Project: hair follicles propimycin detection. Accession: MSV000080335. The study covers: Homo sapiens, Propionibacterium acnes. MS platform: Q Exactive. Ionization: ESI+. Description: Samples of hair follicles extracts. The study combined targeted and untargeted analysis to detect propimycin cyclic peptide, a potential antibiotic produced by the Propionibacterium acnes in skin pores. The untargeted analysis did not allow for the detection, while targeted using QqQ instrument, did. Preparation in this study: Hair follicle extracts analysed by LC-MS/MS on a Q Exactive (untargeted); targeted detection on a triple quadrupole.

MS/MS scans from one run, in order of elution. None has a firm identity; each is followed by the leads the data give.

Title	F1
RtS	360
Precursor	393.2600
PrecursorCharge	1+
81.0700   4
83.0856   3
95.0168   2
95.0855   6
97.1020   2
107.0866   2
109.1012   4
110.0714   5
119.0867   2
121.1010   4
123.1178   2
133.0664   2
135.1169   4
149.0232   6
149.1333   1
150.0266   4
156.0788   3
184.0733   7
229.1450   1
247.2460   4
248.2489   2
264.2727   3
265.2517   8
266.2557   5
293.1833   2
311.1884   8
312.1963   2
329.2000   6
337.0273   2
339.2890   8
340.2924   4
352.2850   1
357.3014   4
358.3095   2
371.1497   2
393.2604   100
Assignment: Small ions: 135.1169 C10H15+, 109.1012 C8H13+, 97.1020 C7H13+, 95.0855 C7H11+, 83.0856 C6H11+, 81.0700 C6H9+.

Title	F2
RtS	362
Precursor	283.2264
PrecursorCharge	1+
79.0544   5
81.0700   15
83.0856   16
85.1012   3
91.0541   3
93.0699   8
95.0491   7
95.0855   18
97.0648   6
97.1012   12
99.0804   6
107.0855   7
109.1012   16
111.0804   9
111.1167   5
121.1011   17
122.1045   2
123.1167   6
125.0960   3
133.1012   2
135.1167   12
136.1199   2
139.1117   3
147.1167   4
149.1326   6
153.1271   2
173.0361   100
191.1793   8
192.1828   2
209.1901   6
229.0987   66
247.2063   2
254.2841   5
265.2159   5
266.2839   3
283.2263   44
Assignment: The ion is C17H31O3+. Much of the strong signal is not assigned to this ion.

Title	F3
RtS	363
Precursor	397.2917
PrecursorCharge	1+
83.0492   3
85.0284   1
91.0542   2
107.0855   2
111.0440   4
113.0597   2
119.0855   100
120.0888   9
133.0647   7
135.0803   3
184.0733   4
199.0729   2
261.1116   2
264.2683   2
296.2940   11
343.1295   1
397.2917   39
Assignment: Likely the lipid MG 18:0;O (C21H42O5, [M+Na]+). Another ion of the same compound would help confirm this. Confidence 0.75.
Fragment ions: 119.0855 = C9H11+; 133.0647 = C9H9O+; 397.2917 = C21H42NaO5+ precursor

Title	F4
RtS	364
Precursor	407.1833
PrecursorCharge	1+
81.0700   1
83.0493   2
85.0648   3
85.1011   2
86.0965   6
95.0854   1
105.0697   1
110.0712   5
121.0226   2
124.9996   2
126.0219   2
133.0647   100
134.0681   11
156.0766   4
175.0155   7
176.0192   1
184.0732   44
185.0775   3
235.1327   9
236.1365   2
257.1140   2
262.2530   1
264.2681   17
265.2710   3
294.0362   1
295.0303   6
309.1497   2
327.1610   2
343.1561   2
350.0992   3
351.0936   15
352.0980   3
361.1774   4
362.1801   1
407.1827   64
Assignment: Small ions: 110.0712 C5H8N3+, 86.0965 C5H12N+. Ranked ion formulas (unconfirmed): C18H24FN6O4+, score 0.12.

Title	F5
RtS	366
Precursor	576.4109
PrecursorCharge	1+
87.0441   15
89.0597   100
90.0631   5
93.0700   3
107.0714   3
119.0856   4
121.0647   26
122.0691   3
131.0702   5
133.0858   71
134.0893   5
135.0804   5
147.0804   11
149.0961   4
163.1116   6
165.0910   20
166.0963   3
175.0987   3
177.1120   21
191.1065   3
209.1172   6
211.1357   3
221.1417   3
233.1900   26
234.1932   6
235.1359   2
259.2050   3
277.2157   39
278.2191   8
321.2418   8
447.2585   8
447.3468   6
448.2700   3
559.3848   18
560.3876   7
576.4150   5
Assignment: Tentatively Anapoe-X-114, CC(C)(C)CC(C)(C)c1ccc(OCCOCCOCCOCCOCCOCCOCCOCCO)cc1 (C30H54O9, [M+NH4]+). Confidence 0.52.
Possible structures for C30H54O9 [M+NH4]+ (probability): Anapoe-X-114, CC(C)(C)CC(C)(C)c1ccc(OCCOCCOCCOCCOCCOCCOCCOCCO)cc1, p=52%; CCCCCCCCc1ccc(OCCOCCOCCOCCOCCOCCOCCOCCO)cc1, p=11%; not listed, p=37%
Fragment ions: 87.0441 = C4H7O2+; 89.0597 = C4H9O2+; 121.0647 = C8H9O+; 131.0702 = C6H11O3+; 133.0858 = C6H13O3+; 135.0804 = C9H11O+; 147.0804 = C10H11O+; 163.1116 = C11H15O+; 165.0910 = C10H13O2+; 177.1120 = C8H17O4+; 209.1172 = C12H17O3+; 233.1900 = C16H25O+; 277.2157 = C18H29O2+; 447.2585 = C22H39O9+ loss of C8H19N; 447.3468 = C28H47O4+ loss of C2H11NO5; 559.3848 = C30H55O9+ loss of NH3; 576.4150 = C30H58NO9+ precursor

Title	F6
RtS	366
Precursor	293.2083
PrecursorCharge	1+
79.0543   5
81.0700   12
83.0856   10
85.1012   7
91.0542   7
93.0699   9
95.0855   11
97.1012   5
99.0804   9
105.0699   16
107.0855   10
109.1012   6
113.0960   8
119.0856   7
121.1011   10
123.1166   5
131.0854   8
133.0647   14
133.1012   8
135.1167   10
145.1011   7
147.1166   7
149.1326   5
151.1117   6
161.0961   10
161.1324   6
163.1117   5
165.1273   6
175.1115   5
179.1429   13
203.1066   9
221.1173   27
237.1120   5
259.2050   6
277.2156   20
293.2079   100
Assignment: The ion is C16H30NaO3+. Another ion of the same compound would help confirm this. Confidence 0.94.
Fragment ions: 79.0543 = C6H7+; 81.0700 = C6H9+; 83.0856 = C6H11+; 85.1012 = C6H13+; 91.0542 = C7H7+; 93.0699 = C7H9+; 95.0855 = C7H11+ loss of C9H19NaO3; 97.1012 = C7H13+ loss of C9H17NaO3; 99.0804 = C6H11O+ loss of C10H19NaO2; 105.0699 = C8H9+ loss of C8H21NaO3; 107.0855 = C8H11+ loss of C8H19NaO3; 109.1012 = C8H13+ loss of C8H17NaO3; 113.0960 = C7H13O+ loss of C9H17NaO2; 119.0856 = C9H11+ loss of C7H19NaO3; 131.0854 = C10H11+ loss of C6H19NaO3; 133.1012 = C10H13+ loss of C6H17NaO3; 135.1167 = C10H15+ loss of C6H15NaO3; 145.1011 = C11H13+ loss of C5H17NaO3; 147.1166 = C11H15+ loss of C5H15NaO3; 149.1326 = C11H17+ loss of C5H13NaO3; 151.1117 = C10H15O+ loss of C6H15NaO2; 161.1324 = C12H17+ loss of C4H13NaO3; 165.1273 = C11H17O+ loss of C5H13NaO2; 179.1429 = C12H19O+ loss of C4H11NaO2; 293.2079 = C16H30NaO3+ precursor

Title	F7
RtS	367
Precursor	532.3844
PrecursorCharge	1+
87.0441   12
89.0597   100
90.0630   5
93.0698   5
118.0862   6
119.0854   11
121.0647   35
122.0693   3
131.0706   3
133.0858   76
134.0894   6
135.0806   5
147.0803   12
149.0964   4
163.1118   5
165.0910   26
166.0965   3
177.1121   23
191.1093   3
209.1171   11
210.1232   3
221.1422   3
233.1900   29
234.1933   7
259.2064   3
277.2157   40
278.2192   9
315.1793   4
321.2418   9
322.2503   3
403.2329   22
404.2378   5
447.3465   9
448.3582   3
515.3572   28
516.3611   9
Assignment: [M+NH4]+ of C28H50O8, probably CC(C)(C)CC(C)(C)c1ccc(OCCOCCOCCOCCOCCOCCOCCO)cc1. Likely class: Benzene and substituted derivatives. Confidence 0.77.
Possible structures for C28H50O8 [M+NH4]+ (probability): CC(C)(C)CC(C)(C)c1ccc(OCCOCCOCCOCCOCCOCCOCCO)cc1, p=77%; not listed, p=23%
Fragment ions: 87.0441 = C4H7O2+; 93.0698 = C7H9+; 119.0854 = C9H11+; 121.0647 = C8H9O+; 135.0806 = C9H11O+; 147.0803 = C10H11O+; 163.1118 = C11H15O+; 165.0910 = C10H13O2+; 209.1171 = C12H17O3+; 233.1900 = C16H25O+; 277.2157 = C18H29O2+; 315.1793 = C16H27O6+; 403.2329 = C20H35O8+ loss of C8H19N; 515.3572 = C28H51O8+ loss of NH3

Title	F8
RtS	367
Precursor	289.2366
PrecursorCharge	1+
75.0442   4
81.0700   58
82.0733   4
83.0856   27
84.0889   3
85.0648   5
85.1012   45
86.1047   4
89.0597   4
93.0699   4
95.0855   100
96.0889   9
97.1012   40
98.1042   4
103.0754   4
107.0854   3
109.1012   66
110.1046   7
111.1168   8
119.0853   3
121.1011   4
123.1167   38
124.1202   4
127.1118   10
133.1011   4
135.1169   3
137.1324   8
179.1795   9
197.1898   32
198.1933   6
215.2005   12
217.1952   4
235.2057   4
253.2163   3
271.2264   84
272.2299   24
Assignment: Likely the lipid MG 13:0 (C16H32O4, [M+H]+). Confidence 0.71.
Fragment ions: 75.0442 = C3H7O2+; 81.0700 = C6H9+; 83.0856 = C6H11+; 85.0648 = C5H9O+; 85.1012 = C6H13+; 95.0855 = C7H11+ loss of C9H22O4; 97.1012 = C7H13+ loss of C9H20O4; 109.1012 = C8H13+ loss of C8H20O4; 111.1168 = C8H15+ loss of C8H18O4; 127.1118 = C8H15O+ loss of C8H18O3; 137.1324 = C10H17+ loss of C6H16O4; 179.1795 = C13H23+ loss of C3H10O4; 197.1898 = C13H25O+ loss of C3H8O3; 215.2005 = C13H27O2+ loss of C3H6O2; 217.1952 = C16H25+ loss of H8O4; 235.2057 = C16H27O+ loss of 3 H2O; 271.2264 = C16H31O3+ loss of H2O

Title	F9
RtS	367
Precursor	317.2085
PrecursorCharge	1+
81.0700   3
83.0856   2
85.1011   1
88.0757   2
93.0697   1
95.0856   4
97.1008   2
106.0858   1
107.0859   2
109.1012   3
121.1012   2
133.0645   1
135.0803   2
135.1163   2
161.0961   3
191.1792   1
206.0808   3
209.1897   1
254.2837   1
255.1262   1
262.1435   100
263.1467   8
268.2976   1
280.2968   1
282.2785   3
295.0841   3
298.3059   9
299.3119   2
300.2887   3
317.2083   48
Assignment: The ion is C18H30NaO3+. Another ion of the same compound would help confirm this. Much of the strong signal is not assigned to this ion.

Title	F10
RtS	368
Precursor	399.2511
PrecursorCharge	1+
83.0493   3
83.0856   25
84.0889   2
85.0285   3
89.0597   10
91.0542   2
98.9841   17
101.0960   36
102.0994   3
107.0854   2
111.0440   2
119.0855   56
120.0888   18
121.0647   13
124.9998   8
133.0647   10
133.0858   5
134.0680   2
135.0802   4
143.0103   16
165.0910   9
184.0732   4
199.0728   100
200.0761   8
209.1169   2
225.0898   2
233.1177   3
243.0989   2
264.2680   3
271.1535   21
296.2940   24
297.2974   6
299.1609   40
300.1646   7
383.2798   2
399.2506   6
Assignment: [M+H]+ of C18H39O7P, probably Tri(butoxyethyl)phosphate, CCCCOCCOP(=O)(OCCOCCCC)OCCOCCCC. Confidence 0.86.
Possible structures for C18H39O7P [M+H]+ (probability): Tri(butoxyethyl)phosphate, CCCCOCCOP(=O)(OCCOCCCC)OCCOCCCC, p=86%; not listed, p=14%
Fragment ions: 83.0856 = C6H11+; 89.0597 = C4H9O2+; 98.9841 = H4O4P+; 101.0960 = C6H13O+; 119.0855 = C9H11+; 121.0647 = C8H9O+; 124.9998 = C2H6O4P+; 133.0647 = C9H9O+; 133.0858 = C6H13O3+; 143.0103 = C2H8O5P+; 165.0910 = C10H13O2+; 199.0728 = C6H16O5P+; 299.1609 = C12H28O6P+ loss of C6H12O; 399.2506 = C18H40O7P+ precursor

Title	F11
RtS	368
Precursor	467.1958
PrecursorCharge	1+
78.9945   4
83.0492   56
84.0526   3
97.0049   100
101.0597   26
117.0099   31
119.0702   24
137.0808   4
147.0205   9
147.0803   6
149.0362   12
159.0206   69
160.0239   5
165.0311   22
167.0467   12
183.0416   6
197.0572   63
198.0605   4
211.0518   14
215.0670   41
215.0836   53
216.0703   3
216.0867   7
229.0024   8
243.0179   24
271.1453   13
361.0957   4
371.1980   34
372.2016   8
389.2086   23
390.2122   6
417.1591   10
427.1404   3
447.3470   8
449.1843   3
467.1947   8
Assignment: Small ions: 119.0702 C5H11O3+, 101.0597 C5H9O2+, 83.0492 C5H7O+.

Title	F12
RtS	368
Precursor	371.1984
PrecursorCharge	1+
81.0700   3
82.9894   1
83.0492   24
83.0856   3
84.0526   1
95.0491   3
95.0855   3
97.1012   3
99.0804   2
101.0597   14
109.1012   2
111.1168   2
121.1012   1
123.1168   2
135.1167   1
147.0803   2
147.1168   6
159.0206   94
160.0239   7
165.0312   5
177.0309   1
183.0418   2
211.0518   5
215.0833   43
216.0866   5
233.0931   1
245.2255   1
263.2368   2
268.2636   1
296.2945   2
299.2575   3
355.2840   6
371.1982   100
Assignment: C19H32O5P+; most likely C19H31O5P as [M+H]+. No structure assigned. Confidence 0.77.
Possible structures for C19H31O5P [M+H]+ (probability): CC(C)(C)c1ccc(OP2OCC(CO)(CO)CO2)c(C(C)(C)C)c1 (in silico), p=20%; not listed, p=80%
Fragment ions: 83.0492 = C5H7O+; 101.0597 = C5H9O2+; 147.1168 = C11H15+; 159.0206 = C6H8O3P+; 165.0312 = C5H10O4P+; 211.0518 = C10H12O3P+ loss of C9H20O2; 215.0833 = C10H16O3P+ loss of C9H16O2; 371.1982 = C19H32O5P+ precursor

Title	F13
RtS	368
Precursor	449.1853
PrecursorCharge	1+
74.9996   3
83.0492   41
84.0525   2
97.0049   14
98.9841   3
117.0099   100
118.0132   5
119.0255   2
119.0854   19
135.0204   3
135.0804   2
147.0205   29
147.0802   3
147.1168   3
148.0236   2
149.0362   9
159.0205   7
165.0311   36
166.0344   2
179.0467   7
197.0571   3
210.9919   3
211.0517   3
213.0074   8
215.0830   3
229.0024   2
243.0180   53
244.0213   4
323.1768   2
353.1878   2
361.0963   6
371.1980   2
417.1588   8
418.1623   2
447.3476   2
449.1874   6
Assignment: Tentative composition C20H35O7P2+. Confidence 0.58.
Fragment ions: 83.0492 = C5H7O+; 97.0049 = CH6O3P+; 119.0854 = C9H11+; 147.0205 = C5H8O3P+; 149.0362 = C5H10O3P+; 159.0205 = C6H8O3P+; 165.0311 = C5H10O4P+; 179.0467 = C6H12O4P+; 213.0074 = C5H11O5P2+; 243.0180 = C6H13O6P2+; 361.0963 = C15H23O6P2+ loss of C5H12O; 417.1588 = C19H31O6P2+ loss of CH4O; 449.1874 = C20H35O7P2+ precursor

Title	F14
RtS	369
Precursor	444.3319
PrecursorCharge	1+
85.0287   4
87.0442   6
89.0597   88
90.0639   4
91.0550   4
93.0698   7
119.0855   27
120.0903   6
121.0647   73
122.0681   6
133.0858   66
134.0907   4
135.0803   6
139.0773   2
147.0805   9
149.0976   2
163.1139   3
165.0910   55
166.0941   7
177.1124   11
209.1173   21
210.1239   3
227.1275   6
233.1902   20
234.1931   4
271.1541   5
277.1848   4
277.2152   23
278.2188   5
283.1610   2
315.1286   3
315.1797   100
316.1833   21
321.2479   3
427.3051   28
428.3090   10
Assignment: [M+NH4]+ of C24H42O6, probably CC(C)(C)CC(C)(C)c1ccc(OCCOCCOCCOCCOCCO)cc1. Likely class: Benzene and substituted derivatives. Confidence 0.75.
Possible structures for C24H42O6 [M+NH4]+ (probability): CC(C)(C)CC(C)(C)c1ccc(OCCOCCOCCOCCOCCO)cc1, p=75%; not listed, p=25%
Fragment ions: 85.0287 = C4H5O2+; 87.0442 = C4H7O2+; 93.0698 = C7H9+; 119.0855 = C9H11+; 121.0647 = C8H9O+; 135.0803 = C9H11O+; 147.0805 = C10H11O+; 165.0910 = C10H13O2+; 209.1173 = C12H17O3+; 227.1275 = C12H19O4+; 233.1902 = C16H25O+; 271.1541 = C14H23O5+ loss of C10H23NO; 315.1797 = C16H27O6+ loss of C8H19N; 427.3051 = C24H43O6+ loss of NH3

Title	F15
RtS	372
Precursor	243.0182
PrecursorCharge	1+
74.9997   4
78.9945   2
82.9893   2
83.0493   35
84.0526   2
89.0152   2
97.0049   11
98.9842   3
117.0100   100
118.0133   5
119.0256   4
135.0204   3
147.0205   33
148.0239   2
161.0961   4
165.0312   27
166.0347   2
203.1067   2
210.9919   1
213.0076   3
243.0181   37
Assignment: Likely calcium adduct ion: CaC9H10NO3Na+. Confidence 0.63.

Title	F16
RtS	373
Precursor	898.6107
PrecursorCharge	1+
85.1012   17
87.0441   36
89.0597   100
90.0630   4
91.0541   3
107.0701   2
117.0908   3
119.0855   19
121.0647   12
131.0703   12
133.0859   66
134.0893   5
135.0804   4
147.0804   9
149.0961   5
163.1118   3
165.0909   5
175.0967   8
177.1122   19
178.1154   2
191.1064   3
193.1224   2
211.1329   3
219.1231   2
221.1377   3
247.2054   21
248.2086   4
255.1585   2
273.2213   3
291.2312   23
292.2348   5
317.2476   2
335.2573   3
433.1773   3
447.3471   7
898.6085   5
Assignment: [M+NH4]+ of C45H84O16; a weak lead is CCCCCCCCCc1ccc(OCCOCCOCCOCCOCCOCCOCCOCCOCCOCCOCCOCCOCCOCCOCCO)cc1 or something close to it. Confidence 0.52.
Possible structures for C45H84O16 [M+NH4]+ (probability): CCCCCCCCCc1ccc(OCCOCCOCCOCCOCCOCCOCCOCCOCCOCCOCCOCCOCCOCCOCCO)cc1, p=39%; CCC(C)CCC(CC)c1ccc(OCCOCCOCCOCCOCCOCCOCCOCCOCCOCCOCCOCCOCCOCCOCCO)cc1, p=4%; not listed, p=57%
Fragment ions: 85.1012 = C6H13+; 87.0441 = C4H7O2+; 89.0597 = C4H9O2+; 119.0855 = C9H11+; 121.0647 = C8H9O+; 131.0703 = C6H11O3+; 133.0859 = C6H13O3+; 135.0804 = C9H11O+; 147.0804 = C10H11O+; 149.0961 = C10H13O+; 165.0909 = C10H13O2+; 175.0967 = C8H15O4+; 177.1122 = C8H17O4+; 247.2054 = C17H27O+; 291.2312 = C19H31O2+; 447.3471 = C28H47O4+; 898.6085 = C45H88NO16+ precursor
